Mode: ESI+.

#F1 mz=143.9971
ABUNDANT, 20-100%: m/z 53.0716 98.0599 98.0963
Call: Reads as inorganic or metal-containing ion. This scan alone may not settle the call. RT = 10.6 min CE 30.

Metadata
Sample origin: Arabidopsis thaliana
Instrument: Thermo Q Exactive HF hybrid Orbitrap
Material: plant tissue
Method: HILIC amide, positive mode
Data set: Arabidopsis Nit1 knockout metabolomics
Accession: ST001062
